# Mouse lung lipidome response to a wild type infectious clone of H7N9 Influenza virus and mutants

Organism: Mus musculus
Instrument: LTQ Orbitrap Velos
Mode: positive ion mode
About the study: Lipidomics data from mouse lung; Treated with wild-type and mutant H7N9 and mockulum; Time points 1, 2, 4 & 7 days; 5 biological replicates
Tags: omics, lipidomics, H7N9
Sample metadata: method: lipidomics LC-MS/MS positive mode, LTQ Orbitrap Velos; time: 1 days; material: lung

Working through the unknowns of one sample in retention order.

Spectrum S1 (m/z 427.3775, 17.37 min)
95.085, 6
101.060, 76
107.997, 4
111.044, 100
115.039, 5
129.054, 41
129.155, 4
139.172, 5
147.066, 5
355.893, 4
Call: C26H51O4+; most likely C26H50O4 as [M+H]+. No structure assigned. Class: Fatty Acyls. Confidence 0.98.
Possible structures for C26H50O4 [M+H]+ (probability): bis(8-methylnonyl) hexanedioate, CC(C)CCCCCCCOC(=O)CCCCC(=O)OCCCCCCCC(C)C: 21%; didecyl hexanedioate, CCCCCCCCCCOC(=O)CCCCC(=O)OCCCCCCCCCC: 8%; bis(5-methyl-2-propan-2-ylhexyl) hexanedioate, CC(C)CCC(COC(=O)CCCCC(=O)OCC(CCC(C)C)C(C)C)C(C)C: 3%; other: 68%
Peak assignments: 95.085 C7H11+; 101.060 C5H9O2+; 111.044 C6H7O2+; 115.039 C5H7O3+; 129.054 C6H9O3+

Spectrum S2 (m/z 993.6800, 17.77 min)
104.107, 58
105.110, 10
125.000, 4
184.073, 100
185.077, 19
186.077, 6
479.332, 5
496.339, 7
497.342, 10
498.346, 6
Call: Tentative composition C48H101N2O14P2+. The selected precursor is its M+2 isotope peak. Confidence 0.62.

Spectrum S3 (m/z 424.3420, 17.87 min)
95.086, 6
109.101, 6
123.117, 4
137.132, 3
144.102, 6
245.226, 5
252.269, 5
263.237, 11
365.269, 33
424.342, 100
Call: Tentative composition C25H46NO4+. Confidence 0.69.
Peak assignments: 95.086 C7H11+; 109.101 C8H13+; 123.117 C9H15+; 137.132 C10H17+; 144.102 C7H14NO2+; 245.226 C18H29+; 252.269 C17H34N+; 263.237 C18H31O+; 365.269 C22H37O4+ loss of C3H9N; 424.342 C25H46NO4+ precursor

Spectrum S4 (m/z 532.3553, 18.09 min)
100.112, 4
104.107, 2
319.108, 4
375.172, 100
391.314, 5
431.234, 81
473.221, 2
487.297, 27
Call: Neutral losses: C2H7N to 487.297. Formula candidates: C31H51NO4P+, score 0.12.

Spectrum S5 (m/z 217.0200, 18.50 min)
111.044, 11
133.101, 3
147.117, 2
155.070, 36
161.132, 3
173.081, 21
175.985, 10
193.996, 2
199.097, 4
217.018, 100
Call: No annotation.

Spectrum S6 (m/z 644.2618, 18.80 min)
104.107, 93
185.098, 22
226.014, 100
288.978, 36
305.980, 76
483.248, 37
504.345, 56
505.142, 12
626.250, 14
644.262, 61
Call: Neutral losses: H2O to 626.250. Low-mass fragments fit 104.107 C5H14NO+. Formula candidates: C28H48NNaO10PS+, score 0.13.

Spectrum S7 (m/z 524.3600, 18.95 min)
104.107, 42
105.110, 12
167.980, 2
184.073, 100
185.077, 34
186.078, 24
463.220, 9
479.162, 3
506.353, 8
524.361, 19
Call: Tentative composition C26H53NO7P+. The selected precursor is its M+2 isotope peak. Confidence 0.70.

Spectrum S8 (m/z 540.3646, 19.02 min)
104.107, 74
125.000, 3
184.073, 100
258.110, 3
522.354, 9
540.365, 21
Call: C26H55NO8P+; most likely C26H54NO8P as [M+H]+. No structure assigned. Confidence 0.91.
Peak assignments: 104.107 C5H14NO+; 184.073 C5H15NO4P+; 522.354 C26H53NO7P+ loss of H2O; 540.365 C26H55NO8P+ precursor

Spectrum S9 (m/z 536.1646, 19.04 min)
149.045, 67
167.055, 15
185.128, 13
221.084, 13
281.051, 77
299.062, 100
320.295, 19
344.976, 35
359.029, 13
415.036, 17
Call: Unassigned.

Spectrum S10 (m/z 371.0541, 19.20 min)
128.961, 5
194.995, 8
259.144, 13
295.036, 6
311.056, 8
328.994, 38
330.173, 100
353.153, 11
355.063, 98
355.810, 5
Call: Reads as metal adduct ion. A better scan would help confirm this. Confidence 0.76.

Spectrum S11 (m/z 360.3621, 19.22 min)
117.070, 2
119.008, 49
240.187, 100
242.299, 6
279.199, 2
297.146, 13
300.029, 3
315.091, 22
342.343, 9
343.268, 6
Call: Composition C25H46N+; not identified further. A better scan would help confirm this. Some main peaks are unassigned, so the spectrum may be mixed.

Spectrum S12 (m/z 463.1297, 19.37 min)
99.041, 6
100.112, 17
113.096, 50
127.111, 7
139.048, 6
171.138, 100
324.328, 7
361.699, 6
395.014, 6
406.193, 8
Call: Low-mass fragments fit 113.096 C7H13O+, 100.112 C6H14N+. Formula candidates: C16H23N4O12+, score 0.21.

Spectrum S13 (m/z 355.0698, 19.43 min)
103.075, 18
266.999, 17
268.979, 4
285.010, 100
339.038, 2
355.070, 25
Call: Reads as siloxane background ion. Confidence 0.95.

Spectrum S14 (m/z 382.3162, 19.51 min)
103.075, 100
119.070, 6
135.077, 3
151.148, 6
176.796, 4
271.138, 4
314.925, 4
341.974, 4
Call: Low-mass fragments fit 151.148 C11H19+, 119.070 C5H11O3+, 103.075 C5H11O2+.

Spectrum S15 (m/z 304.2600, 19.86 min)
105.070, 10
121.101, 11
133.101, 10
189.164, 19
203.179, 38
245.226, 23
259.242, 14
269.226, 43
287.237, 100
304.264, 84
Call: Tentative composition C20H34NO+. Confidence 0.80.
Peak assignments: 105.070 C8H9+; 121.101 C9H13+; 133.101 C10H13+; 189.164 C14H21+; 203.179 C15H23+; 245.226 C18H29+ loss of C2H5NO; 259.242 C19H31+ loss of CH3NO; 269.226 C20H29+ loss of H2O + NH3; 287.237 C20H31O+ loss of NH3; 304.264 C20H34NO+ precursor

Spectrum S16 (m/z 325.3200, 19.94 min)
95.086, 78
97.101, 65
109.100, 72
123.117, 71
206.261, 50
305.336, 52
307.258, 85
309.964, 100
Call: Tentative composition C20H41N2O+.

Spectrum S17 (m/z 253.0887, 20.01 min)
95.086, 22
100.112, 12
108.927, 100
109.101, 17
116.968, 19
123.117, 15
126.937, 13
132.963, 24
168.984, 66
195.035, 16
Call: Low-mass fragments fit 123.117 C9H15+, 109.101 C8H13+, 95.086 C7H11+.

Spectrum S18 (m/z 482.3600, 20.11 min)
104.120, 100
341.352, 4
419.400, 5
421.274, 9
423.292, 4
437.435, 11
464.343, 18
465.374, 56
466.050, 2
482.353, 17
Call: Composition C24H53NO6P+; not identified further. A better scan would help confirm this. Some main peaks are unassigned, so the spectrum may be mixed.

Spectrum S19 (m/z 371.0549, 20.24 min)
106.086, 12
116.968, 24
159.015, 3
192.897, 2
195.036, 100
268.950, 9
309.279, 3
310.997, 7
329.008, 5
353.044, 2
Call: Reads as metal adduct ion. Confidence 0.78.

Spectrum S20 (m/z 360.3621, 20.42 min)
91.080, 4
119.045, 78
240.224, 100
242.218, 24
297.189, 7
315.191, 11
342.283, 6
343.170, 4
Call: Composition C25H46N+; not identified further. A better scan would help confirm this.

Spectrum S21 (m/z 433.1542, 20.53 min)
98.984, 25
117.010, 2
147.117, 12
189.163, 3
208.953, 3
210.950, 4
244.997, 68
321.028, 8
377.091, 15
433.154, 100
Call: Neutral losses: C4H8 to 377.091. Low-mass fragments fit 147.117 C11H15+.

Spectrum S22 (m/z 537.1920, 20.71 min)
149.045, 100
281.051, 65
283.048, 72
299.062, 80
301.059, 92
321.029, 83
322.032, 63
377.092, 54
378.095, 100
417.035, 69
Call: Not annotated.

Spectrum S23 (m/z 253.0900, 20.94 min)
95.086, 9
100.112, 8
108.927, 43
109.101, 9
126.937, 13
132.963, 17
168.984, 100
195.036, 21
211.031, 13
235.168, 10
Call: Low-mass fragments fit 109.101 C8H13+, 95.086 C7H11+.

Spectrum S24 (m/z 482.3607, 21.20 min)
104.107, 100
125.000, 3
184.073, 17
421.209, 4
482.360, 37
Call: Probably LPC O-16:0, C24H52NO6P, as [M+H]+. Confidence 0.83.
Peak assignments: 104.107 C5H14NO+; 184.073 C5H15NO4P+; 482.360 C24H53NO6P+ precursor

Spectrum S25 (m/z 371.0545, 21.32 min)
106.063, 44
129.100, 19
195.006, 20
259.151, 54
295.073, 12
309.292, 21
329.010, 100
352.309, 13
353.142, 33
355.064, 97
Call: Reads as metal adduct ion. A better scan would help confirm this. Confidence 0.76.

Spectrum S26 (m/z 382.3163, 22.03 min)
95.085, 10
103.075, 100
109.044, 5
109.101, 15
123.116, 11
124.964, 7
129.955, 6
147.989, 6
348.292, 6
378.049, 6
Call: Low-mass fragments fit 123.116 C9H15+, 109.101 C8H13+, 103.075 C5H11O2+, 95.085 C7H11+.

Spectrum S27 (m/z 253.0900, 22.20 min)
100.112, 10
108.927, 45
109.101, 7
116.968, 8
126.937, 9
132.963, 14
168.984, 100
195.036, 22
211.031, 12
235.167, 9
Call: Low-mass fragments fit 109.101 C8H13+.

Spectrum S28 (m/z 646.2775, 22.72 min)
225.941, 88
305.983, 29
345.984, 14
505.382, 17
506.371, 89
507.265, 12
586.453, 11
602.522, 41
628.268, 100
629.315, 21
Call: [M+H]+ of C32H43N3O9S; best candidate, uncertain: CCN(CC)c1ccc2c(c1)OC(=CC=C1C(=O)N(CCCCCC(=O)O)C(=O)N(CCCS(=O)(=O)O)C1=O)C=C2C(C)(C)C. Confidence 0.54.
Possible structures for C32H43N3O9S [M+H]+ (probability): CCN(CC)c1ccc2c(c1)OC(=CC=C1C(=O)N(CCCCCC(=O)O)C(=O)N(CCCS(=O)(=O)O)C1=O)C=C2C(C)(C)C: 54%; other: 46%
Peak assignments: 507.265 C27H41NO6S+•; 628.268 C32H42N3O8S+ loss of H2O

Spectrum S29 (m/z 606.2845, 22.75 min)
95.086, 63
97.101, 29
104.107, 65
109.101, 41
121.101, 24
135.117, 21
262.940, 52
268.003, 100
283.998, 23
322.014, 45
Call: Low-mass fragments fit 135.117 C10H15+, 121.101 C9H13+, 109.101 C8H13+, 104.107 C5H14NO+, 97.101 C7H13+, 95.086 C7H11+.

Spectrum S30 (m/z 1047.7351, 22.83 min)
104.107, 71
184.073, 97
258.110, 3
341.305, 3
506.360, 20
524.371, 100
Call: Composition C52H109N2O14P2+; not identified further. Confidence 0.99.
Peak assignments: 104.107 C5H14NO+; 184.073 C5H15NO4P+; 506.360 C26H53NO6P+
